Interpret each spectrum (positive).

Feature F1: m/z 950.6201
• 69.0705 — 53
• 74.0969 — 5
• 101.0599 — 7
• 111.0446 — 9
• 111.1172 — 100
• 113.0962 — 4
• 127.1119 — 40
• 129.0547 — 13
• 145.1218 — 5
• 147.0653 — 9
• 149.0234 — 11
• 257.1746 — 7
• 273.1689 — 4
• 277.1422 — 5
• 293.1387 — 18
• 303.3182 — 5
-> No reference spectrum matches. No confident formula. Small ions: 149.0234 C8H5O3+, 147.0653 C6H11O4+, 129.0547 C6H9O3+, 127.1119 C8H15O+, 111.1172 C8H15+, 111.0446 C6H7O2+, 101.0599 C5H9O2+, 74.0969 C4H12N+, 69.0705 C5H9+. RT 11.5 min.

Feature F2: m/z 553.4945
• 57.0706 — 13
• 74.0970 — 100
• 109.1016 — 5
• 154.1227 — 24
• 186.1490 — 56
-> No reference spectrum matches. Tentative formulas, best first: C33H65N2O4+ (62% of fragment height). Top candidate: [M+H]+ of C33H64N2O4. Under C33H65N2O4+: fragments: 186.1490 C10H20NO2+, 154.1227 C9H16NO+, 109.1016 C8H13+, 74.0970 C4H12N+, 57.0706 C4H9+. RT 11.2 min.

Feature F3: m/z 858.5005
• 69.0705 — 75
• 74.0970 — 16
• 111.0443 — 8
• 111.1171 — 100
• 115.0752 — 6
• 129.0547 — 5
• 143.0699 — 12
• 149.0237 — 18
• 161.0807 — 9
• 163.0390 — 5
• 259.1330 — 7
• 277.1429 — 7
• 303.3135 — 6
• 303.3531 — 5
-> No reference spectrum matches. No confident formula. Small ions: 115.0752 C6H11O2+, 111.1171 C8H15+, 111.0443 C6H7O2+, 74.0970 C4H12N+, 69.0705 C5H9+. RT 11.3 min.

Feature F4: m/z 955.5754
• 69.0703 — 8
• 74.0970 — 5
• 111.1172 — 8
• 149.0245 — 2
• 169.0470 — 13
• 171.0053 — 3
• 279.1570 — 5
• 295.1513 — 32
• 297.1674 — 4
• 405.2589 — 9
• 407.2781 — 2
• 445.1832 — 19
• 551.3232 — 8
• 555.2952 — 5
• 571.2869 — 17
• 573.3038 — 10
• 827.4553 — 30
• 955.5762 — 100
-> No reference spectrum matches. No confident formula. Small ions: 111.1172 C8H15+, 74.0970 C4H12N+, 69.0703 C5H9+. RT 11.4 min.

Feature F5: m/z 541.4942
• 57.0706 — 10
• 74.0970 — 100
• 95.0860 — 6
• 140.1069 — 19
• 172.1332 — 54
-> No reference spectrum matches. No confident formula. Small ions: 140.1069 C8H14NO+, 95.0860 C7H11+, 74.0970 C4H12N+. RT 11.4 min.

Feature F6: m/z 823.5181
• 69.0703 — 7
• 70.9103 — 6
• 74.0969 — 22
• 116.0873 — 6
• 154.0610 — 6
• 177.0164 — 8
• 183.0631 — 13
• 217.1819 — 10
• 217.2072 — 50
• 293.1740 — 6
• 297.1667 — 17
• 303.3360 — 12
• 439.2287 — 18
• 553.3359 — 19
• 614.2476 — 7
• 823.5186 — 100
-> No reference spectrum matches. No confident formula. Small ions: 74.0969 C4H12N+, 69.0703 C5H9+. RT 11.1 min.

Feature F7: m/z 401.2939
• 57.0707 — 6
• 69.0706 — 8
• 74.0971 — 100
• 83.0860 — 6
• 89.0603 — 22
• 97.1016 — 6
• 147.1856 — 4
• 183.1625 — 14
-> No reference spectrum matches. No confident formula. Small ions: 97.1016 C7H13+, 89.0603 C4H9O2+, 83.0860 C6H11+, 74.0971 C4H12N+. Commonly read as 89.0603 (polyethylene glycol unit), though other structures fit. RT 11.4 min.

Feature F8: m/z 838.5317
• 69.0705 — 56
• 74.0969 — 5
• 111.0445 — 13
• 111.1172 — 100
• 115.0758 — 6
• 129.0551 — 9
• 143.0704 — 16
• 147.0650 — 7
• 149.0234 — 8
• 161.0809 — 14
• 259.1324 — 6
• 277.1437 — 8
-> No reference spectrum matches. No confident formula. Small ions: 149.0234 C8H5O3+, 143.0704 C7H11O3+, 129.0551 C6H9O3+, 115.0758 C6H11O2+, 111.1172 C8H15+, 111.0445 C6H7O2+, 74.0969 C4H12N+, 69.0705 C5H9+. RT 11.2 min.

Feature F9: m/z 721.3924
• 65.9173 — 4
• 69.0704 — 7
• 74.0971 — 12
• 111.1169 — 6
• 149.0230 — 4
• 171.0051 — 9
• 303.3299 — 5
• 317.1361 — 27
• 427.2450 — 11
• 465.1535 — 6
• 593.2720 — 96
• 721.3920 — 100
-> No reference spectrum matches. No confident formula. Small ions: 111.1169 C8H15+, 74.0971 C4H12N+, 69.0704 C5H9+. RT 11.1 min.

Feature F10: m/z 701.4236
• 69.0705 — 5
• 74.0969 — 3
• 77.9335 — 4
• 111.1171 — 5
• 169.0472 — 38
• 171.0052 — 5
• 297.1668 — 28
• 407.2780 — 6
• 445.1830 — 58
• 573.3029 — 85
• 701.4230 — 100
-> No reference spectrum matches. No confident formula. Small ions: 111.1171 C8H15+, 69.0705 C5H9+. RT 10.9 min.

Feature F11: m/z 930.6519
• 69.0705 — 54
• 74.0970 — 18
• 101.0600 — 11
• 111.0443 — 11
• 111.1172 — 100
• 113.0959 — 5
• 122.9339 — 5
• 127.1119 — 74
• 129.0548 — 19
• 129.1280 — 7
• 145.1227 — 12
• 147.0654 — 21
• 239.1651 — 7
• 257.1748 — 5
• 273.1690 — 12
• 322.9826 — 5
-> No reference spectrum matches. No confident formula. Small ions: 147.0654 C6H11O4+, 145.1227 C8H17O2+, 129.1280 C8H17O+, 129.0548 C6H9O3+, 127.1119 C8H15O+, 111.1172 C8H15+, 111.0443 C6H7O2+, 101.0600 C5H9O2+, 74.0970 C4H12N+, 69.0705 C5H9+. RT 11.3 min.

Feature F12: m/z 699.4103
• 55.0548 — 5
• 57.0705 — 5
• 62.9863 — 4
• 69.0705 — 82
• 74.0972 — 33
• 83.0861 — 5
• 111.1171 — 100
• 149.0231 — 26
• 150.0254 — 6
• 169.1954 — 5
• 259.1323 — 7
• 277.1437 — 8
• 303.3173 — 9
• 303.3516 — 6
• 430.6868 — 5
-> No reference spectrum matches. No confident formula. Small ions: 169.1954 C12H25+, 111.1171 C8H15+, 83.0861 C6H11+, 69.0705 C5H9+, 57.0705 C4H9+, 55.0548 C4H7+. RT 11.1 min.

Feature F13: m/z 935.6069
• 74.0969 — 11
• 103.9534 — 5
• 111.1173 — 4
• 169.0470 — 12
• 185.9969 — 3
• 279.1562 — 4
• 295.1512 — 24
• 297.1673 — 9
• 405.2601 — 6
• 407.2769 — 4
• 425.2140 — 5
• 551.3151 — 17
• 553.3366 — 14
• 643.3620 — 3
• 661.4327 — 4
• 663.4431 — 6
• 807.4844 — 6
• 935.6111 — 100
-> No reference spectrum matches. No confident formula. Small ions: 111.1173 C8H15+, 74.0969 C4H12N+. RT 11.3 min.

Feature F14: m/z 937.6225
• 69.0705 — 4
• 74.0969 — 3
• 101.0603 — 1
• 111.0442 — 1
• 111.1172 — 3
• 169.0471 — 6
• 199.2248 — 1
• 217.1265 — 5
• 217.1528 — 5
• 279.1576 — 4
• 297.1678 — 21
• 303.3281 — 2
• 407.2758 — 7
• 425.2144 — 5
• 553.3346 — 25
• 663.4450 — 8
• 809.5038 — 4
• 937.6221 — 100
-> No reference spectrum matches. No confident formula. Small ions: 111.1172 C8H15+, 111.0442 C6H7O2+, 101.0603 C5H9O2+, 74.0969 C4H12N+, 69.0705 C5H9+. RT 11.4 min.

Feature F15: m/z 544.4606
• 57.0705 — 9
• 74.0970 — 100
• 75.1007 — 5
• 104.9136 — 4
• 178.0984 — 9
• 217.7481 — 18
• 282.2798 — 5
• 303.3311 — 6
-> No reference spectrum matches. No confident formula. Small ions: 74.0970 C4H12N+, 57.0705 C4H9+. RT 11.4 min.

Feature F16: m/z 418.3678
• 57.0706 — 14 C4H9+
• 67.0548 — 7 C5H7+
• 74.0970 — 7 C4H12N+
• 76.9240 — 4
• 93.0703 — 7 C7H9+
• 94.1308 — 5
• 95.0861 — 9 C7H11+
• 109.1009 — 9 C8H13+
• 135.0832 — 5
• 154.1226 — 21 C9H16NO+
• 163.1115 — 8 C11H15O+
• 183.1745 — 12 C12H23O+
• 200.2017 — 9 C12H26NO+
• 219.1745 — 100 C15H23O+
-> Best ion formula, uncertain: C27H48NO2+. RT 11.5 min.

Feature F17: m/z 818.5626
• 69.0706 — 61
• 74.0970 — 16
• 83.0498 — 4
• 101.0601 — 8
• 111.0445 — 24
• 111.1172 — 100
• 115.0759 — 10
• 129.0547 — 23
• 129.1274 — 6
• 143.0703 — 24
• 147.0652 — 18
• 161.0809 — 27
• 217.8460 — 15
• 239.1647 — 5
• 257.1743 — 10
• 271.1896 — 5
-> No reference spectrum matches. No confident formula. Small ions: 143.0703 C7H11O3+, 129.1274 C8H17O+, 129.0547 C6H9O3+, 115.0759 C6H11O2+, 111.1172 C8H15+, 111.0445 C6H7O2+, 101.0601 C5H9O2+, 74.0970 C4H12N+, 69.0706 C5H9+. RT 11.1 min.

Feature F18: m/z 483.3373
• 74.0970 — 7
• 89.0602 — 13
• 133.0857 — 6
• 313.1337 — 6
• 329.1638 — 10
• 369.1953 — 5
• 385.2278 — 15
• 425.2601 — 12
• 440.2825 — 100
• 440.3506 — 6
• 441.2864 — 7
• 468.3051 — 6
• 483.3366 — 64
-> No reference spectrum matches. Tentative formulas, best first: C33H43N2O+ (44% of fragment height). Small ions: 89.0602 C4H9O2+, 74.0970 C4H12N+. RT 11.0 min.

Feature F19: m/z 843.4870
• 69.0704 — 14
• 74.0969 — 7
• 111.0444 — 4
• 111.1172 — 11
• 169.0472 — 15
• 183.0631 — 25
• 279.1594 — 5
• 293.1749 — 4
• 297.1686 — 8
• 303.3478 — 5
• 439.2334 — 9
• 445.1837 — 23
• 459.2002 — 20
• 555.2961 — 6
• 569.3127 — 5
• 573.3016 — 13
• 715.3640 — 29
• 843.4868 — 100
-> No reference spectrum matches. No confident formula. Small ions: 111.1172 C8H15+, 111.0444 C6H7O2+, 74.0969 C4H12N+, 69.0704 C5H9+. RT 11.2 min.

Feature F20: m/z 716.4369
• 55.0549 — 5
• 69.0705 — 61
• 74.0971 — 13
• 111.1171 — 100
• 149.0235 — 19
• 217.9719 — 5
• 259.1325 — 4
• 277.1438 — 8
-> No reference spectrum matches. No confident formula. Small ions: 149.0235 C8H5O3+, 111.1171 C8H15+, 74.0971 C4H12N+, 69.0705 C5H9+. Commonly read as 149.0235 (phthalate), though other structures fit. RT 11.1 min.

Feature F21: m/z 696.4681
• 55.0550 — 5 C4H7+
• 69.0705 — 52 C5H9+
• 101.0602 — 7 C5H9O2+
• 111.0444 — 8 C6H7O2+
• 111.1172 — 100 C8H15+
• 129.0548 — 18 C6H9O3+
• 129.1276 — 8 C8H17O+
• 147.0653 — 15 C6H11O4+
• 149.0234 — 11 C8H5O3+
• 257.1744 — 4
• 277.1437 — 9 C16H21O4+
-> Best ion formula, uncertain: C38H66NO10+. RT 10.9 min.

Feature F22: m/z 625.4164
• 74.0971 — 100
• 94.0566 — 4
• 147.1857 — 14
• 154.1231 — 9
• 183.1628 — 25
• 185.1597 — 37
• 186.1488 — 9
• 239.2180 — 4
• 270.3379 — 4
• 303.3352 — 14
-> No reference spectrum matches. No confident formula. Small ions: 154.1231 C9H16NO+, 74.0971 C4H12N+. RT 11.3 min.

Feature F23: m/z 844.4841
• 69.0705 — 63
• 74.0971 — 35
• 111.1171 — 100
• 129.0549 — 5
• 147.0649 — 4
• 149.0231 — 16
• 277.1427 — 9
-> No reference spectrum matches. No confident formula. Small ions: 111.1171 C8H15+, 74.0971 C4H12N+, 69.0705 C5H9+. RT 11.0 min.

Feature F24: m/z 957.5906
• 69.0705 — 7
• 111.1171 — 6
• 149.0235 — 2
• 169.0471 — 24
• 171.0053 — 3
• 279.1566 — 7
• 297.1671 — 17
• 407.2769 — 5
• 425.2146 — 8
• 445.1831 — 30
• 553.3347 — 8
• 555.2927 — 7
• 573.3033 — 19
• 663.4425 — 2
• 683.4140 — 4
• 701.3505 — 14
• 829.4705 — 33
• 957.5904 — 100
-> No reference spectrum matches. No confident formula. Small ions: 149.0235 C8H5O3+, 111.1171 C8H15+, 69.0705 C5H9+. RT 11.5 min.

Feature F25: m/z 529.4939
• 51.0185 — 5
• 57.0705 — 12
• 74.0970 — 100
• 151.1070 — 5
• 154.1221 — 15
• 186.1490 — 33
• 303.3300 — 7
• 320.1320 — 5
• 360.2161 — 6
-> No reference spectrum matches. Tentative formulas, best first: C31H65N2O4+ (55% of fragment height). Under C31H65N2O4+: peaks explained: 186.1490 C10H20NO2+, 74.0970 C4H12N+, 57.0705 C4H9+. RT 11.5 min.

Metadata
Source given for the study: environmental samples
Mass spectrometer: Q Exactive
Study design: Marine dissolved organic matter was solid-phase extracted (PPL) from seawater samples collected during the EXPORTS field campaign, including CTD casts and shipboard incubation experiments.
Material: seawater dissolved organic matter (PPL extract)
Setting: CTD cast seawater
Method: LC-MS/MS positive mode, Q Exactive
Project: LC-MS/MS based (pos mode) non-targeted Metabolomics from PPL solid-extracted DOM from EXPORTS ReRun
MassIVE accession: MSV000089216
